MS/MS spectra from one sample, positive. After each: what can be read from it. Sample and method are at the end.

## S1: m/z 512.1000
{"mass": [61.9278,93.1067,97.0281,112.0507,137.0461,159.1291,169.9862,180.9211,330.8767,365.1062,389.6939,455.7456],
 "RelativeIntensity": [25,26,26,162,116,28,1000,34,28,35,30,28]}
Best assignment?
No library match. Formula: undetermined. Low-mass fragments fit 137.0461 C5H5N4O+, 112.0507 C4H6N3O+. Observed at 0.3 min.

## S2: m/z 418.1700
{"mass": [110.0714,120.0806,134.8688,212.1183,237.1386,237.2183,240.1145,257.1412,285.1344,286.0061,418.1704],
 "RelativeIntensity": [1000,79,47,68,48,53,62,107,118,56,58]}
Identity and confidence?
Likely NC(Cc1cnc[nH]1)C(=O)NC(Cc1ccccc1)C(=O)NC(CC(=O)O)C(=O)O or a close isomer (C19H23N5O6, [M+H]+). Likely class: Polypeptides. Estimated probability 0.73. Observed at 0.4 min.
Peak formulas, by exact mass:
  m/z 110.0714 C5H8N3+
  m/z 120.0806 C8H10N+
  m/z 212.1183 C13H14N3+
  m/z 237.1386 C16H17N2+
  m/z 240.1145 C14H14N3O+
  m/z 418.1704 precursor
Structure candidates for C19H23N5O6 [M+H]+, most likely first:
  NC(Cc1cnc[nH]1)C(=O)NC(Cc1ccccc1)C(=O)NC(CC(=O)O)C(=O)O 0.73
  something else 0.27

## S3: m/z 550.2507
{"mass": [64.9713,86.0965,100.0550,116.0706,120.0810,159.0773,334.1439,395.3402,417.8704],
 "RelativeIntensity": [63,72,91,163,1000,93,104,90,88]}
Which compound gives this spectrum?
Likely formula C25H35N5O9 ([M+H]+, ion C25H36N5O9+). Likely class: Polypeptides. This scan alone may not settle the call. Estimated probability 0.91. Observed at 2.4 min.
Peak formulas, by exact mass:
  m/z 86.0965 C5H12N+
  m/z 116.0706 C5H10NO2+
  m/z 120.0810 C8H10N+
  m/z 159.0773 C6H11N2O3+

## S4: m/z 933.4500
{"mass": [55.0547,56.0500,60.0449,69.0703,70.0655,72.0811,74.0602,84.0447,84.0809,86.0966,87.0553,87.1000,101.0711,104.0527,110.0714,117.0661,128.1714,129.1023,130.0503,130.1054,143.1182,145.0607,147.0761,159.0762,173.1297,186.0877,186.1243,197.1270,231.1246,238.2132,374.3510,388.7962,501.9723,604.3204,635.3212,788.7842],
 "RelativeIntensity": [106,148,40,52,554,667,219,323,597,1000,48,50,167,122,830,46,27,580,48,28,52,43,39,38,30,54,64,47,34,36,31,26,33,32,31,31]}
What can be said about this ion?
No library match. Formula: undetermined. Low-mass fragments fit 143.1182 C7H15N2O+, 110.0714 C5H8N3+, 101.0711 C4H9N2O+, 86.0966 C5H12N+, 84.0809 C5H10N+, 84.0447 C4H6NO+, 74.0602 C3H8NO+, 72.0811 C4H10N+, 70.0655 C4H8N+, 69.0703 C5H9+, 56.0500 C3H6N+, 55.0547 C4H7+. Often a marker: 110.0714 (histidine immonium), 86.0966 (leucine or isoleucine immonium), 84.0809 (lysine or pipecolate immonium); isomers are possible. Observed at 3.7 min.

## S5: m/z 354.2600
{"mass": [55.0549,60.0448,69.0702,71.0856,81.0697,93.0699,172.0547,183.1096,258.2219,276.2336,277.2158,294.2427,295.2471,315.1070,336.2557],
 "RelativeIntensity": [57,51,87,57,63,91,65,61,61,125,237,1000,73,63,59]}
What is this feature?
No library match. Formula: undetermined. Low-mass fragments fit 93.0699 C7H9+, 81.0697 C6H9+, 71.0856 C5H11+, 69.0702 C5H9+, 60.0448 C2H6NO+, 55.0549 C4H7+. Observed at 4.1 min.

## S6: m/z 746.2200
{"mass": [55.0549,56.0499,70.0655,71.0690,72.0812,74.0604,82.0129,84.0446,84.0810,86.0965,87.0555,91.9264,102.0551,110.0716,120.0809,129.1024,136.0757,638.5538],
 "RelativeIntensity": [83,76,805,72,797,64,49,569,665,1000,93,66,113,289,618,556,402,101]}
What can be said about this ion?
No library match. Ranked ion formulas (unconfirmed): C25H40N5O21+ (91% of fragment height). Low-mass fragments fit 129.1024 C6H13N2O+, 120.0809 C8H10N+, 102.0551 C4H8NO2+, 87.0555 C3H7N2O+, 86.0965 C5H12N+, 84.0810 C5H10N+, 84.0446 C4H6NO+, 74.0604 C3H8NO+, 72.0812 C4H10N+, 70.0655 C4H8N+, 56.0499 C3H6N+, 55.0549 C4H7+. Often a marker: 120.0809 (phenylalanine immonium), 86.0965 (leucine or isoleucine immonium), 84.0810 (lysine or pipecolate immonium); isomers are possible. Observed at 4.5 min.

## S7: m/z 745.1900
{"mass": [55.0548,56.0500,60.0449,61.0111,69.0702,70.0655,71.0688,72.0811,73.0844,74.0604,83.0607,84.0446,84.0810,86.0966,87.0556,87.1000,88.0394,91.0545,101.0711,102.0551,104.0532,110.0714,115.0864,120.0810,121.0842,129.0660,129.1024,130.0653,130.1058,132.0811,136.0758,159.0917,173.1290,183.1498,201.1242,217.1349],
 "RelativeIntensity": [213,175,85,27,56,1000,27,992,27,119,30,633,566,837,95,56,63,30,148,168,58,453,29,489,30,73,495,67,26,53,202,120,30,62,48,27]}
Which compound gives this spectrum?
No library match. Formula: undetermined. Low-mass fragments fit 159.0917 C10H11N2+, 132.0811 C9H10N+, 130.0653 C9H8N+, 129.1024 C6H13N2O+, 129.0660 C5H9N2O2+, 120.0810 C8H10N+, 110.0714 C5H8N3+, 102.0551 C4H8NO2+, 101.0711 C4H9N2O+, 88.0394 C3H6NO2+, 87.0556 C3H7N2O+, 86.0966 C5H12N+, 84.0810 C5H10N+, 84.0446 C4H6NO+, 74.0604 C3H8NO+, 72.0811 C4H10N+, 70.0655 C4H8N+, 69.0702 C5H9+, 60.0449 C2H6NO+, 56.0500 C3H6N+, 55.0548 C4H7+. Often a marker: 120.0810 (phenylalanine immonium), 110.0714 (histidine immonium), 86.0966 (leucine or isoleucine immonium); isomers are possible. Observed at 4.6 min.

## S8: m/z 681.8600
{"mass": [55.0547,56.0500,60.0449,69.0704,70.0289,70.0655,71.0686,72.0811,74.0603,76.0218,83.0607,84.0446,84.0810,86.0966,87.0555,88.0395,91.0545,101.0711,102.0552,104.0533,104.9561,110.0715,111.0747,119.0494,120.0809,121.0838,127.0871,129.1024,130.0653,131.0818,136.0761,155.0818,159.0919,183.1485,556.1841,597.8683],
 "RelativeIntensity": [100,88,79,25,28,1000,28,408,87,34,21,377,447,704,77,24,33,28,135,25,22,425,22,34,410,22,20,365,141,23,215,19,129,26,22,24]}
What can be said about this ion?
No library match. Formula: undetermined. Low-mass fragments fit 159.0919 C10H11N2+, 136.0761 C8H10NO+, 130.0653 C9H8N+, 129.1024 C6H13N2O+, 120.0809 C8H10N+, 110.0715 C5H8N3+, 102.0552 C4H8NO2+, 87.0555 C3H7N2O+, 86.0966 C5H12N+, 84.0810 C5H10N+, 84.0446 C4H6NO+, 74.0603 C3H8NO+, 72.0811 C4H10N+, 70.0655 C4H8N+, 60.0449 C2H6NO+, 56.0500 C3H6N+, 55.0547 C4H7+. Often a marker: 136.0761 (tyrosine immonium), 120.0809 (phenylalanine immonium), 110.0715 (histidine immonium); isomers are possible. Observed at 4.8 min.

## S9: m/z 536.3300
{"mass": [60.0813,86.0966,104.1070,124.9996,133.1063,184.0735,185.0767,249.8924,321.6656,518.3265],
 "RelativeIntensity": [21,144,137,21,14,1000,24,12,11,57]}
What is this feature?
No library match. Formula: undetermined. Low-mass fragments fit 104.1070 C5H14NO+, 86.0966 C5H12N+. Observed at 4.9 min.

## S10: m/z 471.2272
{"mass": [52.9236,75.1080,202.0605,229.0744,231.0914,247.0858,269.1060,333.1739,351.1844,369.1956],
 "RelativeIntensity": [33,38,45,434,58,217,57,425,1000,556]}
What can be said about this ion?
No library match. Ranked ion formulas (unconfirmed): C29H31N2O4+ (87% of fragment height). Observed at 5.1 min.

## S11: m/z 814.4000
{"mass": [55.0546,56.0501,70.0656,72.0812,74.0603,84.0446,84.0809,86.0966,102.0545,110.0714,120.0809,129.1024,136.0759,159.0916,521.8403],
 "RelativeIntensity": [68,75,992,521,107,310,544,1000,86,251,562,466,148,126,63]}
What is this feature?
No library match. Formula: undetermined. Low-mass fragments fit 159.0916 C10H11N2+, 136.0759 C8H10NO+, 129.1024 C6H13N2O+, 120.0809 C8H10N+, 110.0714 C5H8N3+, 102.0545 C4H8NO2+, 86.0966 C5H12N+, 84.0809 C5H10N+, 84.0446 C4H6NO+, 74.0603 C3H8NO+, 72.0812 C4H10N+, 70.0656 C4H8N+, 56.0501 C3H6N+, 55.0546 C4H7+. Often a marker: 120.0809 (phenylalanine immonium), 110.0714 (histidine immonium), 86.0966 (leucine or isoleucine immonium); isomers are possible. Observed at 5.3 min.

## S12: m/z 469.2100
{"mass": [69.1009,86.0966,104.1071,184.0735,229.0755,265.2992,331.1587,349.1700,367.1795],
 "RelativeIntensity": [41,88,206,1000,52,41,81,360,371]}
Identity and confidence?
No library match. Formula: undetermined. Low-mass fragments fit 104.1071 C5H14NO+, 86.0966 C5H12N+. Often a marker: 104.1071 (choline); isomers are possible. Observed at 5.5 min.

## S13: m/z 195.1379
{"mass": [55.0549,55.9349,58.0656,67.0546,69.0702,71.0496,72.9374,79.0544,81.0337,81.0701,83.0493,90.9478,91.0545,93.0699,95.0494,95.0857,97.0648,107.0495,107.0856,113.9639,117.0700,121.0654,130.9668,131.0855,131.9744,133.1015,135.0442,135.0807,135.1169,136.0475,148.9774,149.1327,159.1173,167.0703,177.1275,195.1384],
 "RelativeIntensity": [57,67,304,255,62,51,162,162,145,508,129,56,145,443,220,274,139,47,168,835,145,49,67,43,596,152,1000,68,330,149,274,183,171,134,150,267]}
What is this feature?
The ion is C12H19O2+. Estimated probability 1.00. Observed at 5.6 min.
Peak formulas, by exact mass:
  m/z 55.0549 C4H7+
  m/z 67.0546 C5H7+
  m/z 69.0702 C5H9+
  m/z 71.0496 C4H7O+
  m/z 79.0544 C6H7+
  m/z 81.0337 C5H5O+
  m/z 81.0701 C6H9+
  m/z 83.0493 C5H7O+
  m/z 91.0545 C7H7+
  m/z 93.0699 C7H9+
  m/z 95.0494 C6H7O+
  m/z 95.0857 C7H11+
  m/z 97.0648 C6H9O+ loss of C6H10O
  m/z 107.0495 C7H7O+ loss of C5H12O
  m/z 107.0856 C8H11+ loss of C4H8O2
  m/z 117.0700 C9H9+ loss of C3H10O2
  m/z 121.0654 C8H9O+ loss of C4H10O
  m/z 131.0855 C10H11+ loss of C2H8O2
  m/z 133.1015 C10H13+ loss of C2H6O2
  m/z 135.0807 C9H11O+ loss of C3H8O
  m/z 135.1169 C10H15+ loss of C2H4O2
  m/z 149.1327 C11H17+ loss of CH2O2
  m/z 159.1173 C12H15+ loss of 2 H2O
  m/z 177.1275 C12H17O+ loss of H2O
  m/z 195.1384 precursor

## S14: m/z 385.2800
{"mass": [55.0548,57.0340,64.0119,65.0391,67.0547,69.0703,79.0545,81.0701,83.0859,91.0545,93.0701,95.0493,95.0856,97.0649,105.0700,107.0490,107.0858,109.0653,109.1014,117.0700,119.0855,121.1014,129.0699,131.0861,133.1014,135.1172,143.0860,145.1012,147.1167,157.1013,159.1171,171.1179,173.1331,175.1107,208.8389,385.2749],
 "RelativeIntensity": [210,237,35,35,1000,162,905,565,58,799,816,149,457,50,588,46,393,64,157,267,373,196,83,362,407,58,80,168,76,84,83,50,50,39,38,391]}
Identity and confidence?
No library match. Ranked ion formulas (unconfirmed): C19H37N4O4+ (100% of fragment height). Low-mass fragments fit 173.1331 C13H17+, 159.1171 C12H15+, 157.1013 C12H13+, 147.1167 C11H15+, 145.1012 C11H13+, 143.0860 C11H11+, 135.1172 C10H15+, 133.1014 C10H13+, 131.0861 C10H11+, 129.0699 C10H9+, 121.1014 C9H13+, 119.0855 C9H11+, 117.0700 C9H9+, 109.1014 C8H13+, 109.0653 C7H9O+, 107.0858 C8H11+, 105.0700 C8H9+, 95.0856 C7H11+, 95.0493 C6H7O+, 93.0701 C7H9+, 91.0545 C7H7+, 83.0859 C6H11+, 81.0701 C6H9+, 79.0545 C6H7+, 69.0703 C5H9+, 67.0547 C5H7+, 57.0340 C3H5O+, 55.0548 C4H7+. Often a marker: 91.0545 (benzyl or tropylium); isomers are possible. Observed at 5.9 min.

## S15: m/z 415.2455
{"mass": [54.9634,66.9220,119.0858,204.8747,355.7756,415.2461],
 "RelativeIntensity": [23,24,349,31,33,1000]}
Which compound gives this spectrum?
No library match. Ranked ion formulas (unconfirmed): C18H40O8P+ (47% of fragment height). Low-mass fragments fit 119.0858 C9H11+. Observed at 6.0 min.

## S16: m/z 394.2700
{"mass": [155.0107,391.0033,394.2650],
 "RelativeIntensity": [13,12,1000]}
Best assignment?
Tentative composition C21H36N3O4+. Another ion of the same compound would help confirm this. Observed at 6.2 min.

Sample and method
Sample origin: Mus musculus
Instrument: Q Exactive
Preparation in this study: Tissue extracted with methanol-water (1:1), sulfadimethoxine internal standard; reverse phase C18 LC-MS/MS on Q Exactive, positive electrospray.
Sample: method: reverse phase C18, positive ESI, Q Exactive; extract: methanol-water (1:1); material: esophagus
Project: ABX 3D Mouse Plates 1-16
